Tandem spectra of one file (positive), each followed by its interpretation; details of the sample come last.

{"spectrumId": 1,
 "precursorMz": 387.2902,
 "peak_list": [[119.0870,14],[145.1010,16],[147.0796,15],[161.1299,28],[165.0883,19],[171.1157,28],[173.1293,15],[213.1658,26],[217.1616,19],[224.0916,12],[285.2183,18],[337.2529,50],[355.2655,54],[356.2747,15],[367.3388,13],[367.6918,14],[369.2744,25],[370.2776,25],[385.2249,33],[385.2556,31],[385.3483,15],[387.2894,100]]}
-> Composition C25H39O3+; not identified further. RT 7.9 min.

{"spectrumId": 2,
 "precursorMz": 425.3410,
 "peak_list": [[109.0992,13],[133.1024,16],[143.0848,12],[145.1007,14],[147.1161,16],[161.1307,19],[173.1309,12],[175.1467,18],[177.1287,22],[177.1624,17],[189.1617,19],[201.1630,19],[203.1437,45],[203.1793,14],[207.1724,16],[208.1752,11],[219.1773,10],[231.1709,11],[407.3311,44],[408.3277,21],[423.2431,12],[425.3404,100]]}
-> Composition C29H45O2+; not identified further. RT 8.0 min.

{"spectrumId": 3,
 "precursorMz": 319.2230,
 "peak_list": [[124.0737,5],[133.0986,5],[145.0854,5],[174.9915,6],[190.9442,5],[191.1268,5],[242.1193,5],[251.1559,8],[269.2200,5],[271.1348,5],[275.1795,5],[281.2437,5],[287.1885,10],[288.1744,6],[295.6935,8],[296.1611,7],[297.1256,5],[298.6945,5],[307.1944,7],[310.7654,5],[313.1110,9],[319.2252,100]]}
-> Ion formula probably C18H32NaO3+. This ion alone may not settle the call. RT 8.0 min.

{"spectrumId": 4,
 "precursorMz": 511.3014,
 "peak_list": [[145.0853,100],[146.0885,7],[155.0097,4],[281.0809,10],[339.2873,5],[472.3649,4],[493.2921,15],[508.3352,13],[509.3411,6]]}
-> Ion formula probably C24H48O9P+. RT 8.1 min.
Fragment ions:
m/z 145.0853 C7H13O3+
m/z 155.0097 C3H8O5P+
m/z 339.2873 C21H39O3+ (C3H9O6P lost)
m/z 493.2921 C24H46O8P+ (H2O lost)

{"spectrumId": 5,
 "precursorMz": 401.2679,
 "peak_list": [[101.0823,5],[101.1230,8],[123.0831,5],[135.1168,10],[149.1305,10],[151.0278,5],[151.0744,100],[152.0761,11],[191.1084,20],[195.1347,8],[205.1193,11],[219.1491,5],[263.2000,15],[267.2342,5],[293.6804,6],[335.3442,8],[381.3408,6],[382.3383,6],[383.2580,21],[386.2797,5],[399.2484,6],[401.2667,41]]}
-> Ion C25H37O4+, likely [M+H]+ of C25H36O4; structure open. RT 8.0 min.
Fragment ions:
m/z 135.1168 C10H15+
m/z 151.0744 C9H11O2+
m/z 263.2000 C17H27O2+ (C8H10O2 lost)
m/z 383.2580 C25H35O3+ (H2O lost)
m/z 401.2667 precursor
Ranked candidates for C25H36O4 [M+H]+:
11'-carboxy-gamma-tocotrienol, CC(=CCCC1(C)CCc2cc(O)c(C)c(C)c2O1)CCC=C(C)CCC(=O)O, p=0.14
CCOC(=O)C(=CCCC(C)=CCc1cc(OC)ccc1OC)CCC=C(C)C, p=0.08
something else, p=0.78

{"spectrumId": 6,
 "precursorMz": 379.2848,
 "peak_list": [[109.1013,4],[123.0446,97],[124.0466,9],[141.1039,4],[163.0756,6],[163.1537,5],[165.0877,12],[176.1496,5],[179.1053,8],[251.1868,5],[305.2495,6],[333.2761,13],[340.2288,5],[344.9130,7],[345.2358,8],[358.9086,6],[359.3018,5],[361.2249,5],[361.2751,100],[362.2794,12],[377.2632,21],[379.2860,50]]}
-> Ion formula probably C23H39O4+. A better scan would help confirm this. RT 8.1 min.
Fragment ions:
m/z 109.1013 C8H13+
m/z 123.0446 C7H7O2+
m/z 163.0756 C10H11O2+
m/z 179.1053 C11H15O2+
m/z 305.2495 C20H33O2+ (C3H6O2 lost)
m/z 361.2751 C23H37O3+ (H2O lost)
m/z 379.2860 precursor

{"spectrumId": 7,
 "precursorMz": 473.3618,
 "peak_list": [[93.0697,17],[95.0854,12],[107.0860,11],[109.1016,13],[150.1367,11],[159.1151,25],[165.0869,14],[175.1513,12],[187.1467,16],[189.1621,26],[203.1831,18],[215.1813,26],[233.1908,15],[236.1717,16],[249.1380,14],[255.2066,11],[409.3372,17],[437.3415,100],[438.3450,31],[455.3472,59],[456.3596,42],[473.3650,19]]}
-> Composition C30H49O4+; not identified further. A better scan would help confirm this. RT 8.1 min.

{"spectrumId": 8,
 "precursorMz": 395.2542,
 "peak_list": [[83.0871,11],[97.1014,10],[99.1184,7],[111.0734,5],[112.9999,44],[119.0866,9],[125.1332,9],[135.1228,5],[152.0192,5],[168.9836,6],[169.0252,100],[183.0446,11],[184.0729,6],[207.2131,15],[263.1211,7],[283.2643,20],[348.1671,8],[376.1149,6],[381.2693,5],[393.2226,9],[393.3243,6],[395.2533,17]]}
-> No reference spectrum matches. Tentative formulas, best first: C19H40O6P+, score 0.19. By mass alone: 125.1332 C9H17+, 119.0866 C9H11+, 97.1014 C7H13+. RT 8.0 min.

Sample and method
Source: Mus musculus
Acquired on: maXis
Sample: material: cecum
Data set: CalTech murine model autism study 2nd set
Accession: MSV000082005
